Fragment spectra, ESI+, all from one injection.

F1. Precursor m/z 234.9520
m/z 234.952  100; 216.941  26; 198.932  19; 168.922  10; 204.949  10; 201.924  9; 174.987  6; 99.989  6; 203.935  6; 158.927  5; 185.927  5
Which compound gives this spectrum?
Likely inorganic or metal-containing ion. It comes off at 129 s.

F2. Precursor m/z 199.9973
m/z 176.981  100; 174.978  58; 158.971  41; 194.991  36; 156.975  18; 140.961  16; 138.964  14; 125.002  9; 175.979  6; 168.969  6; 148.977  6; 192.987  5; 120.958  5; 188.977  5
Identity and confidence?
Likely inorganic or metal-containing ion. It comes off at 130 s.

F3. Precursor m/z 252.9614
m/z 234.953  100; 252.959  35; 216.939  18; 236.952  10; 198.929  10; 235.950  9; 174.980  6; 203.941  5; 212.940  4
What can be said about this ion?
Likely inorganic or metal-containing ion. It comes off at 137 s.

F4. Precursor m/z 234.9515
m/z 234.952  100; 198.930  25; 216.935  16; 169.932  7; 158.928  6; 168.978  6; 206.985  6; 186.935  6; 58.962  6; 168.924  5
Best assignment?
Likely inorganic or metal-containing ion. It comes off at 153 s.

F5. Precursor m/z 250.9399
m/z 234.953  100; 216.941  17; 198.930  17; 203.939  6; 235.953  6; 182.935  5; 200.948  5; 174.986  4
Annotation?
Likely inorganic or metal-containing ion. It comes off at 158 s.

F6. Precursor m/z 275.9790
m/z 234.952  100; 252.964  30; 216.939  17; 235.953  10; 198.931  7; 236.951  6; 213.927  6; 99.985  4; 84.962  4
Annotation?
Likely inorganic or metal-containing ion. It comes off at 159 s.

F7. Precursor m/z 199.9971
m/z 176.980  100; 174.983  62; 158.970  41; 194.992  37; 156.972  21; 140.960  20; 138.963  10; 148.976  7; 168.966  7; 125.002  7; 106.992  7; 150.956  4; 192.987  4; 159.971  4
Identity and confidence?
Likely inorganic or metal-containing ion. It comes off at 162 s.

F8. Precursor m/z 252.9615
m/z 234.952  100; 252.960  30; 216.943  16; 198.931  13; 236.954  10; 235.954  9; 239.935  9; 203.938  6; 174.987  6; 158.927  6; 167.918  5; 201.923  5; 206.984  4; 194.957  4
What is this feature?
Likely inorganic or metal-containing ion. It comes off at 170 s.

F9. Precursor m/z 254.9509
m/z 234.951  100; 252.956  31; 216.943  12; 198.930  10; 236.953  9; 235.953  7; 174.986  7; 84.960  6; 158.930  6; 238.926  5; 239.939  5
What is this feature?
Likely inorganic or metal-containing ion. It comes off at 178 s.

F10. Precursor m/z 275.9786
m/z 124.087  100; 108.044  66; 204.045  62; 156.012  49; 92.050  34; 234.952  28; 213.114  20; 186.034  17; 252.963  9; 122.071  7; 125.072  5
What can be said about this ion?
Likely inorganic or metal-containing ion. A better scan would help confirm this. It comes off at 192 s.

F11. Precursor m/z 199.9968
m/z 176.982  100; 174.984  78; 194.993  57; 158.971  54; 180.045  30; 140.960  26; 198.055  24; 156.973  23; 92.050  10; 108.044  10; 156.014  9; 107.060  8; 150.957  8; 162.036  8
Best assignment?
Likely inorganic or metal-containing ion. It comes off at 193 s.

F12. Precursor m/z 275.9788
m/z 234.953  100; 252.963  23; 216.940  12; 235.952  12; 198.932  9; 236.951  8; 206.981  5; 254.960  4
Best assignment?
Likely inorganic or metal-containing ion. It comes off at 226 s.

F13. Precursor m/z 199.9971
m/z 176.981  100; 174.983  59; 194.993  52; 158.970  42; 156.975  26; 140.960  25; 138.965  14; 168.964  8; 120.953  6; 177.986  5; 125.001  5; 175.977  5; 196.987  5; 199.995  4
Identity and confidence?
Likely inorganic or metal-containing ion. It comes off at 232 s.

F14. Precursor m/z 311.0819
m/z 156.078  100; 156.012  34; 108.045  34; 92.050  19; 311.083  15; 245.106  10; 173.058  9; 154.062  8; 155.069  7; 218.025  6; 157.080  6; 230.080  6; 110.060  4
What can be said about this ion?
[M+H]+ of C12H14N4O4S, probably Sulfadimethoxine, COc1cc(NS(=O)(=O)c2ccc(N)cc2)nc(OC)n1. Class: Benzene and substituted derivatives. It comes off at 252 s.
Candidates for C12H14N4O4S [M+H]+, with the chance of each: Sulfadimethoxine, COc1cc(NS(=O)(=O)c2ccc(N)cc2)nc(OC)n1 79%; sulphamoprine, COc1cc(OC)nc(NS(=O)(=O)c2ccc(N)cc2)n1 9%; Sulfadoxine, COc1ncnc(NS(=O)(=O)c2ccc(N)cc2)c1OC 5%; other 7%
Fragment ions: 92.050 C6H6N+ from *c1ccc(N)cc1; 108.045 C6H6NO+; 110.060 C6H8NO+; 156.012 C6H6NO2S+ from *S(=O)(=O)c1ccc(N)cc1; 156.078 C6H10N3O2+ from *Nc1cc(OC)nc(OC)n1; 311.083 precursor

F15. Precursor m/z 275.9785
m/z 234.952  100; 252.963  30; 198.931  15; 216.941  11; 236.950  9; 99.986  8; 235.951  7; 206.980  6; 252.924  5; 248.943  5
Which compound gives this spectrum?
Likely inorganic or metal-containing ion. It comes off at 259 s.

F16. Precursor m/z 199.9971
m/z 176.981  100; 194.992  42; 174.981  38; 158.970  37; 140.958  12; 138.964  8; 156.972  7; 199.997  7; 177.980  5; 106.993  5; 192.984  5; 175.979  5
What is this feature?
Likely inorganic or metal-containing ion. It comes off at 272 s.

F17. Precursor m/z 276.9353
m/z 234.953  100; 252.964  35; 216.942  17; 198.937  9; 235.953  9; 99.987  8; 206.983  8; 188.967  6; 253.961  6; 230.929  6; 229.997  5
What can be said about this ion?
Likely inorganic or metal-containing ion. It comes off at 300 s.

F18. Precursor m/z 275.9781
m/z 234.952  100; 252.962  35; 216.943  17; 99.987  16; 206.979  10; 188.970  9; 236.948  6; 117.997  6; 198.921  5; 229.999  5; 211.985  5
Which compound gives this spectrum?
Likely inorganic or metal-containing ion. It comes off at 302 s.

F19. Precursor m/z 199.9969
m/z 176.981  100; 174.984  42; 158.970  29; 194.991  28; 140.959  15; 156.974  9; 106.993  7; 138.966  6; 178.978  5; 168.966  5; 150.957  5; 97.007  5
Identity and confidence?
Likely inorganic or metal-containing ion. It comes off at 303 s.

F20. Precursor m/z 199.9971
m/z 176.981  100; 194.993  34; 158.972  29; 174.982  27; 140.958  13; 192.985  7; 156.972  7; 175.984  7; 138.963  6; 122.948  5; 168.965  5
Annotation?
Likely inorganic or metal-containing ion. It comes off at 335 s.

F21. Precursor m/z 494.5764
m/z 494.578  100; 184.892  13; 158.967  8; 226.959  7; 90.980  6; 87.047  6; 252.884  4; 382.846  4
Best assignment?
Likely inorganic or metal-containing ion. It comes off at 581 s.

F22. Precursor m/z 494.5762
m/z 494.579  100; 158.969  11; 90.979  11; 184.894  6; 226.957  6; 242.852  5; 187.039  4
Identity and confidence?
Likely inorganic or metal-containing ion. It comes off at 619 s.

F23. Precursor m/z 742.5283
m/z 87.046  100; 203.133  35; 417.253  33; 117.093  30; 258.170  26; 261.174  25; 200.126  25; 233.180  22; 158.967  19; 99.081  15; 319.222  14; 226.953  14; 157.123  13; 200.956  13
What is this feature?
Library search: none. No confident formula. It comes off at 631 s.

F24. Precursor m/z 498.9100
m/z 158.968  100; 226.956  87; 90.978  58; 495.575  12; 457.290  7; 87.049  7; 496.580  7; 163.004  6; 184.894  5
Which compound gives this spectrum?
Likely inorganic or metal-containing ion. It comes off at 647 s.

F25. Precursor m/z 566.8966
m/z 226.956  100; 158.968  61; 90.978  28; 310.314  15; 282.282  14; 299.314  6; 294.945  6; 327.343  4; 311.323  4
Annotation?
Likely inorganic or metal-containing ion. It comes off at 651 s.

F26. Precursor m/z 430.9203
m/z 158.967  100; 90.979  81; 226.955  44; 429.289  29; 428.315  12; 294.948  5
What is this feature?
Likely inorganic or metal-containing ion. It comes off at 665 s.

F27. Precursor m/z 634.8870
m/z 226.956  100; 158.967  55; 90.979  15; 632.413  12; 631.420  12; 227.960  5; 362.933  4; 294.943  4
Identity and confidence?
Likely inorganic or metal-containing ion. It comes off at 671 s.

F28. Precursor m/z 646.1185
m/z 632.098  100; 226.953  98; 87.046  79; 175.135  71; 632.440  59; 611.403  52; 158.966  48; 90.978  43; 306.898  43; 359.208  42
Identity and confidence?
Likely inorganic or metal-containing ion. A better scan would help confirm this. It comes off at 675 s.

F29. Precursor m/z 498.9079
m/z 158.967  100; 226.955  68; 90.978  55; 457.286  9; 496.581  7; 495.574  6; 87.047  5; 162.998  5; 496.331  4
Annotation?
Likely inorganic or metal-containing ion. It comes off at 678 s.

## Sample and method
Species: Mus musculus
Mass spectrometer: maXis
Preparation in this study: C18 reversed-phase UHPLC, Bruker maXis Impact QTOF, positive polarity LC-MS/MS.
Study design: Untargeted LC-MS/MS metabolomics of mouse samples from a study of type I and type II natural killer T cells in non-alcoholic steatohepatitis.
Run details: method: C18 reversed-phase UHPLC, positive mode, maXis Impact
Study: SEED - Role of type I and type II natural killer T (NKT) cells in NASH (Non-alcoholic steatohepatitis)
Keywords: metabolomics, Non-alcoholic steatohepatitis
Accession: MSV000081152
